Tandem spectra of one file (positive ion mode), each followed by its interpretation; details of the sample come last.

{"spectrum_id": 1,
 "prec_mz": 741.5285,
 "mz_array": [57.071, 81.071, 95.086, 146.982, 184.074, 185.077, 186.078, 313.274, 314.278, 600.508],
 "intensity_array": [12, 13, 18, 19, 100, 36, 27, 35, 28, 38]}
The ion is C41H75NO8P+. Class: Glycerophospholipids. What was isolated is the M+1 isotope of that ion. Estimated probability 0.97. The spectrum may be mixed. Retention 10.0 min. Energy setting: 27.5.

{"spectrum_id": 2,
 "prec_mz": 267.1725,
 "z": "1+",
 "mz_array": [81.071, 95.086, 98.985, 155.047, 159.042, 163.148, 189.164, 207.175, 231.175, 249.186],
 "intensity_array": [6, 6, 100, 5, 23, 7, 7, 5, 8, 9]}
[M+H]+ of C12H27O4P, probably Tributyl phosphate, CCCCOP(=O)(OCCCC)OCCCC. This scan alone may not settle the call. Estimated probability 0.76. The spectrum may be mixed. Retention 7.5 min. Energy setting: 27.5.
Possible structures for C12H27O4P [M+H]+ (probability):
  Tributyl phosphate, CCCCOP(=O)(OCCCC)OCCCC 0.76
  Triisobutyl phosphate, CC(C)COP(=O)(OCC(C)C)OCC(C)C 0.03
  none of these 0.21
Fragment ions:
  81.071 C6H9+ loss of C6H19O4P
  95.086 C7H11+ loss of C5H17O4P
  98.985 H4O4P+ loss of C12H24
  155.047 C4H12O4P+ loss of C8H16
  163.148 C12H19+ loss of H9O4P

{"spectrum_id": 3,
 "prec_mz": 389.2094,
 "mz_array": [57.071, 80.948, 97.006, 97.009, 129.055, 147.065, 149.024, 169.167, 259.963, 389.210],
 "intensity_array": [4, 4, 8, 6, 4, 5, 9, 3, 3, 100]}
The ion is C24H30NaO3+. This ion alone may not settle the call. Retention 4.8 min. Energy setting: 27.5.

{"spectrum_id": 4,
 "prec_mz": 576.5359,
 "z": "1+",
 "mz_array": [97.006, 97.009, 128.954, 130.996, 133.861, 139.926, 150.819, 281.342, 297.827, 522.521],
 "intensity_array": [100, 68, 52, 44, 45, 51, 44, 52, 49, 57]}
Reads as inorganic or metal-containing ion. Estimated probability 0.65. Retention 20.4 min. Energy setting: 27.5.

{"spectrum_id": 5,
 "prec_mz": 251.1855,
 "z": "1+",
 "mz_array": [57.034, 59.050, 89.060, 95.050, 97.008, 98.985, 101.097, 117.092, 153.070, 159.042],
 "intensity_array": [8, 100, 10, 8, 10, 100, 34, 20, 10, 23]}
C12H27O5+; most likely C12H26O5 as [M+H]+. No structure assigned. Class: Organooxygen compounds. Estimated probability 0.98. Retention 10.3 min. Energy setting: 27.5.
Possible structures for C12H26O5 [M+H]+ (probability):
  Tetrapropylene glycol, CC(O)COC(C)COC(C)COC(C)CO 0.31
  1-[2-[2-(2-hydroxypropoxy)propoxy]propoxy]propan-2-ol, CC(O)COCC(C)OCC(C)OCC(C)O 0.06
  3-[3-[3-(3-hydroxypropoxy)propoxy]propoxy]propan-1-ol, OCCCOCCCOCCCOCCCO 0.05
  CC(O)COC(C)COCC(C)OCC(C)O 0.03
  none of these 0.55
Fragment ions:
  57.034 C3H5O+ loss of C9H22O4
  59.050 C3H7O+ loss of C9H20O4
  89.060 C4H9O2+ loss of C8H18O3
  95.050 C6H7O+ loss of C6H20O4
  101.097 C6H13O+ loss of C6H14O4
  117.092 C6H13O2+ loss of C6H14O3

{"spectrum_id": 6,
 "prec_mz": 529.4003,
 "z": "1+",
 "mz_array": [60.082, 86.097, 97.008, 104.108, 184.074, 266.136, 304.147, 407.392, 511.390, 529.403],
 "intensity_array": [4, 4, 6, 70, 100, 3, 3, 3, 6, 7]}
Candidate ion formulas, none certain: C32H53N2O4+ (41% of fragment height). Under C32H53N2O4+: fragment formulas: 511.390 C32H51N2O3+, 104.108 C5H14NO+, 86.097 C5H12N+, 60.082 C3H10N+. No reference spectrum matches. Retention 4.7 min. Energy setting: 27.5.

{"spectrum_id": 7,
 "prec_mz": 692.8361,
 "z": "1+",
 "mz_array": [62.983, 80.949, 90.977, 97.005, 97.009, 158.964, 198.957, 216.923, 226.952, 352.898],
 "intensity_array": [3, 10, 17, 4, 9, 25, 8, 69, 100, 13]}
Reads as inorganic or metal-containing ion. Estimated probability 0.80. Retention 22.8 min. Energy setting: 27.5.

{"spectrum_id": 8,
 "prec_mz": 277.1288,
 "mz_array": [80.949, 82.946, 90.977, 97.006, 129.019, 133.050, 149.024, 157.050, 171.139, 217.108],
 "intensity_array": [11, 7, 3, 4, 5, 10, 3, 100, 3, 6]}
[M+H]+ of C12H20O7, probably Triethyl citrate, CCOC(=O)CC(O)(CC(=O)OCC)C(=O)OCC. Estimated probability 0.87. Retention 7.5 min. Energy setting: 27.5.
Possible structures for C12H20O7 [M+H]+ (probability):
  Triethyl citrate, CCOC(=O)CC(O)(CC(=O)OCC)C(=O)OCC 0.87
  none of these 0.13
Fragment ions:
  129.019 C5H5O4+ loss of C7H16O3
  133.050 C5H9O4+ loss of C7H12O3
  157.050 C7H9O4+ loss of C5H12O3
  217.108 C10H17O5+ loss of C2H4O2

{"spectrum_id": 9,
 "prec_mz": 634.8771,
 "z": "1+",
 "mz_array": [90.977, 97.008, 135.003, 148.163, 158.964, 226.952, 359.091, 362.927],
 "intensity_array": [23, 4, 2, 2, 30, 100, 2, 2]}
Reads as inorganic or metal-containing ion. Estimated probability 0.80. Retention 26.4 min. Energy setting: 27.5.

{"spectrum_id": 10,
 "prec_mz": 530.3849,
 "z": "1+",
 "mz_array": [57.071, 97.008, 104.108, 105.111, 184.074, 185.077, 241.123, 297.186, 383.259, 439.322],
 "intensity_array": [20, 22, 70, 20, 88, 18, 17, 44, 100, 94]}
Neutral losses: C3H9NO2 to 439.322. Candidate ion formulas, none certain: C32H52NO5+ (61% of fragment height). Under C32H52NO5+: fragment formulas: 439.322 C29H43O3+, 383.259 C25H35O3+, 297.186 C20H25O2+, 241.123 C16H17O2+, 57.071 C4H9+. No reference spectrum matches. Retention 4.5 min. Energy setting: 27.5.

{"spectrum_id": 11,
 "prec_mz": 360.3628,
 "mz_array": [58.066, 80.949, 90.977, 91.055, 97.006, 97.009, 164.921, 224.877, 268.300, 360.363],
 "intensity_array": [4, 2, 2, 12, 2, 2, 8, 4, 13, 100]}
[M]+ of C25H46N; probably Cetalkonium, CCCCCCCCCCCCCCCC[N+](C)(C)Cc1ccccc1 or a near isomer. Class: Benzene and substituted derivatives. Estimated probability 0.88. Retention 3.2 min. Energy setting: 27.5.
Possible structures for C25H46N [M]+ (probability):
  Cetalkonium, CCCCCCCCCCCCCCCC[N+](C)(C)Cc1ccccc1 0.47
  none of these 0.53
Fragment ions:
  58.066 C3H8N+
  91.055 C7H7+
  268.300 C18H38N+ loss of C7H8
  360.363 precursor

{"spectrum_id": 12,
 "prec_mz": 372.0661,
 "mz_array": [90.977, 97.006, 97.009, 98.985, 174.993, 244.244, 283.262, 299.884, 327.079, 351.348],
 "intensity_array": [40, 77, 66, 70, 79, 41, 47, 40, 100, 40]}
Reads as inorganic or metal-containing ion. This scan alone may not settle the call. Estimated probability 0.78. The spectrum may be mixed. Retention 3.4 min. Energy setting: 27.5.

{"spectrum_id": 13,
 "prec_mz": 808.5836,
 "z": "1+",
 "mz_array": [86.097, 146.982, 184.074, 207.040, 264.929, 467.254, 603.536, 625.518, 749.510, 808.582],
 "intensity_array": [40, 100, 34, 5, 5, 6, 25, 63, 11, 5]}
C44H84NNaO8P+; most likely C44H84NO8P as [M+Na]+. No structure assigned. Class: Glycerophospholipids. Estimated probability 0.71. Retention 11.2 min. Energy setting: 27.5.
Fragment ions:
  86.097 C5H12N+
  146.982 C2H5NaO4P+
  207.040 C5H13NaO5P+
  467.254 C23H41NaO6P+
  603.536 C39H71O4+
  749.510 C41H75NaO8P+ loss of C3H9N
  808.582 precursor

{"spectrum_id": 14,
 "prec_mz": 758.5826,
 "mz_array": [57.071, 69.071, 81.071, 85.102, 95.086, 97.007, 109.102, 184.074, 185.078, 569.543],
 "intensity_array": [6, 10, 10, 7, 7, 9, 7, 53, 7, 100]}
By mass alone: 109.102 C8H13+, 95.086 C7H11+, 85.102 C6H13+. No formula scored well. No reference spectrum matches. Retention 8.8 min. Energy setting: 27.5.

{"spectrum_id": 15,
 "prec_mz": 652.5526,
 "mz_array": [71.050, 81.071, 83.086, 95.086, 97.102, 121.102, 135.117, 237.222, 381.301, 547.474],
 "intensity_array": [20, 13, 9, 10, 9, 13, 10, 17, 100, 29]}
Tentative composition C39H74NO6+. Retention 12.6 min. Energy setting: 27.5.
Fragment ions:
  71.050 C4H7O+
  81.071 C6H9+
  83.086 C6H11+
  95.086 C7H11+
  97.102 C7H13+
  121.102 C9H13+
  135.117 C10H15+
  237.222 C16H29O+
  381.301 C23H41O4+
  547.474 C35H63O4+ loss of C4H11NO2

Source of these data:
Organism: Homo sapiens
Mass spectrometer: Thermo Q Exactive Orbitrap
Preparation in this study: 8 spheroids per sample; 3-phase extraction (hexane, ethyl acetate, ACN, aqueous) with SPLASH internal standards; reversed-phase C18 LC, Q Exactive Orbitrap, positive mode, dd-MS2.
Treatment: adipogenic differentiation cocktail
Method: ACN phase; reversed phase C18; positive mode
Strain: TERT-hWA
Time: day 19
Extract: ACN phase
Material: Adipocyte spheroids
Project: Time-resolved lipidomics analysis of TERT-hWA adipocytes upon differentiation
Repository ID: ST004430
